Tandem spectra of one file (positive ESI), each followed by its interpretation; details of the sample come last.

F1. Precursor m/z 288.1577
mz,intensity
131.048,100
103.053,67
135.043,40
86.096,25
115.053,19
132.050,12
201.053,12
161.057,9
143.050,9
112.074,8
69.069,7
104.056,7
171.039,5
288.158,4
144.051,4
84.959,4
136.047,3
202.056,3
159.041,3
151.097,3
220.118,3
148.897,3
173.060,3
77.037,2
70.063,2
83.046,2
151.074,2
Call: Ion C17H22NO3+, likely [M+H]+ of C17H21NO3; structure open. Class: Benzodioxoles. Elutes at 5.5 min.
Structure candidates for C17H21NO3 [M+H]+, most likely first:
  5-(1,3-benzodioxol-5-yl)-1-piperidin-1-ylpent-4-en-1-one, O=C(CCC=Cc1ccc2c(c1)OCO2)N1CCCCC1 (in silico) 0.15
  not listed 0.85
Peak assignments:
  m/z 288.158 C17H22NO3+ (precursor)
  m/z 201.053 C12H9O3+ (C5H13N lost)
  m/z 161.057 C10H9O2+
  m/z 135.043 C8H7O2+
  m/z 131.048 C9H7O+
  m/z 115.053 C9H7+
  m/z 112.074 C6H10NO+
  m/z 103.053 C8H7+
  m/z 86.096 C5H12N+
  m/z 69.069 C5H9+

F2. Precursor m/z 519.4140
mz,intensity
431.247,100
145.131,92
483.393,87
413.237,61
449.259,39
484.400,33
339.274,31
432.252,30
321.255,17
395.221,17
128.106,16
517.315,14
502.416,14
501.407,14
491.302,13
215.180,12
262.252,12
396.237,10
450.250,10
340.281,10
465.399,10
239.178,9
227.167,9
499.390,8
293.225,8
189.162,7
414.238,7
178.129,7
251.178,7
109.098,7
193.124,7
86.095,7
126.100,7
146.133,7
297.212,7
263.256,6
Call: Ion C31H55N2O4+, likely [M+H]+ of C31H54N2O4; structure open. Elutes at 5.6 min.

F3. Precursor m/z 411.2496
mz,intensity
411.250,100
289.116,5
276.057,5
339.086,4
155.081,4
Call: Tentative composition C24H36NaO4+. This scan alone may not settle the call. Elutes at 5.7 min.

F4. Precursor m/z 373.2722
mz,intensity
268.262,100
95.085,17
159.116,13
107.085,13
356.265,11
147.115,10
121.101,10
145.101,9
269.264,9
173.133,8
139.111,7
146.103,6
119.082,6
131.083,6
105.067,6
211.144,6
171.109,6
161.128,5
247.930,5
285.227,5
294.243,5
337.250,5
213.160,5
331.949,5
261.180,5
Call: Tentative composition C24H37O3+. Some main peaks are unassigned, so the spectrum may be mixed. Elutes at 5.8 min.

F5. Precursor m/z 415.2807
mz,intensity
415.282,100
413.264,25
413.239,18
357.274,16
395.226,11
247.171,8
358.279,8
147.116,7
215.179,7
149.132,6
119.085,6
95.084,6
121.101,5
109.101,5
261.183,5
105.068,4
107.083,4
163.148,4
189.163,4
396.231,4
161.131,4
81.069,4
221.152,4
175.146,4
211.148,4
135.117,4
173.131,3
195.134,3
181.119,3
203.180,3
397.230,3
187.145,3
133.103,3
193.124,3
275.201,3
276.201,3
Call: The ion is C24H40NaO4+. Class: Steroids and steroid derivatives. This scan alone may not settle the call. Elutes at 6.0 min.
Peak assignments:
  m/z 415.282 C24H40NaO4+ (precursor)
  m/z 261.183 C17H25O2+
  m/z 221.152 C14H21O2+
  m/z 215.179 C16H23+
  m/z 211.148 C16H19+
  m/z 189.163 C14H21+
  m/z 175.146 C13H19+
  m/z 173.131 C13H17+
  m/z 163.148 C12H19+
  m/z 161.131 C12H17+
  m/z 149.132 C11H17+
  m/z 147.116 C11H15+
  m/z 121.101 C9H13+
  m/z 119.085 C9H11+
  m/z 109.101 C8H13+
  m/z 95.084 C7H11+
  m/z 81.069 C6H9+

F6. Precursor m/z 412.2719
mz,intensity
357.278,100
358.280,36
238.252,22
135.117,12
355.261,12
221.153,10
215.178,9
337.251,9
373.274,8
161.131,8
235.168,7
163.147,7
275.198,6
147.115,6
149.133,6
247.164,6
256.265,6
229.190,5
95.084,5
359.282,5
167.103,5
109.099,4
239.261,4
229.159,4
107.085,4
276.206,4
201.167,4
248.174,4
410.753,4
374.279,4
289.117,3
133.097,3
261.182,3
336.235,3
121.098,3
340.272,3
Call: By mass alone: 163.147 C12H19+, 135.117 C10H15+. No confident formula. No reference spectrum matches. Elutes at 6.0 min.

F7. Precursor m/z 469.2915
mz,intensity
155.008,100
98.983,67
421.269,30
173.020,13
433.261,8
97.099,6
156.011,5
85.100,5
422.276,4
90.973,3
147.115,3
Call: Tentatively the lipid LPG O-16:1 (C22H45O8P, [M+H]+). Elutes at 6.9 min.
Peak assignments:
  m/z 421.269 C21H42O6P+ (CH4O2 lost)
  m/z 155.008 C3H8O5P+
  m/z 98.983 H4O4P+
  m/z 97.099 C7H13+
  m/z 85.100 C6H13+

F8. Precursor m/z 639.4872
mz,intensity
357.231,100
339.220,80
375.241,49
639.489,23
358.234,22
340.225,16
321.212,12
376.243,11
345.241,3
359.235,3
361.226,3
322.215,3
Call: Tentative composition C36H67N2O7+. The call may need more than this one scan. Elutes at 7.2 min.

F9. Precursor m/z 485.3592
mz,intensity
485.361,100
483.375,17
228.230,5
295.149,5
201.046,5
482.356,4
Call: Tentative composition C29H50NaO4+. Another ion of the same compound would help confirm this. Elutes at 8.4 min.

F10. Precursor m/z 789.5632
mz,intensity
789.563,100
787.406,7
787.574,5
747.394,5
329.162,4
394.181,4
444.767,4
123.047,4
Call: The ion is C48H78NaO7+. Another ion of the same compound would help confirm this. Elutes at 9.0 min.

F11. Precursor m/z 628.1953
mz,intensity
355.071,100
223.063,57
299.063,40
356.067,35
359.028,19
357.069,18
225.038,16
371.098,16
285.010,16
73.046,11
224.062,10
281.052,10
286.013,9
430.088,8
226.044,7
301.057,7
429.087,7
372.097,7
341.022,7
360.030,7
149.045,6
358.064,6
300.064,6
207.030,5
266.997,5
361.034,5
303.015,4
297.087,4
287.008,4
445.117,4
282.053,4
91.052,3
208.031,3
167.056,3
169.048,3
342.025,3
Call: Likely siloxane background ion. Elutes at 9.0 min.

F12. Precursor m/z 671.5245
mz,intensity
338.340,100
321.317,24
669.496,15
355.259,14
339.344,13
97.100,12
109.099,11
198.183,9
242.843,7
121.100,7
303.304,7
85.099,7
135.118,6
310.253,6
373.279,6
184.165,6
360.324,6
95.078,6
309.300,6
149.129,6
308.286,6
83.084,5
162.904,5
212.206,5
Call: By mass alone: 97.100 C7H13+, 85.099 C6H13+, 83.084 C6H11+. No confident formula. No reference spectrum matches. Elutes at 9.3 min.

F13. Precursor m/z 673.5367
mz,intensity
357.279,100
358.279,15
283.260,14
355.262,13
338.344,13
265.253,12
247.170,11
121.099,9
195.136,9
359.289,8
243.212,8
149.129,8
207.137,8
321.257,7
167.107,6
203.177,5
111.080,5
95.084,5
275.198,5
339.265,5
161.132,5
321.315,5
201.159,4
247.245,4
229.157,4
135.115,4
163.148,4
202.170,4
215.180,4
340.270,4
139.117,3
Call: Tentative composition C42H73O6+. Elutes at 9.4 min.
Peak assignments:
  m/z 359.289 C24H39O2+
  m/z 357.279 C24H37O2+
  m/z 355.262 C24H35O2+
  m/z 339.265 C24H35O+
  m/z 321.315 C22H41O+
  m/z 321.257 C24H33+
  m/z 283.260 C18H35O2+
  m/z 275.198 C18H27O2+
  m/z 229.157 C16H21O+
  m/z 207.137 C13H19O2+
  m/z 203.177 C15H23+
  m/z 195.136 C12H19O2+
  m/z 167.107 C10H15O2+
  m/z 161.132 C12H17+
  m/z 121.099 C9H13+
  m/z 111.080 C7H11O+
  m/z 95.084 C7H11+

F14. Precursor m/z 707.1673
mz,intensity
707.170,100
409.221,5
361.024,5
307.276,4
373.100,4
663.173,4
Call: Likely siloxane background ion. This scan alone may not settle the call. Elutes at 9.5 min.

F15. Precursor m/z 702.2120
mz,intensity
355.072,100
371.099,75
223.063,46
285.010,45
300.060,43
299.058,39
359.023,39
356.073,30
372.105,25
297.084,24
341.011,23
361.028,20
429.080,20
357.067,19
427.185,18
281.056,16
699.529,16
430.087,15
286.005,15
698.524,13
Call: Likely siloxane background ion. Elutes at 9.5 min.

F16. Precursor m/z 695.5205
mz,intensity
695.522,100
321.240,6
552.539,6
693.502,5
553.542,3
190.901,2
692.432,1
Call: Tentative composition C42H72NaO6+. This scan alone may not settle the call. Elutes at 9.5 min.

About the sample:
Species: Homo sapiens
MS platform: maXis
Preparation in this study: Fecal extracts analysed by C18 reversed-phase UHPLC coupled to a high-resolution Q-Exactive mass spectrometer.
Material: feces
Clinical group: Crohn's disease
Study: IBD Severity Part 2 Human Samples
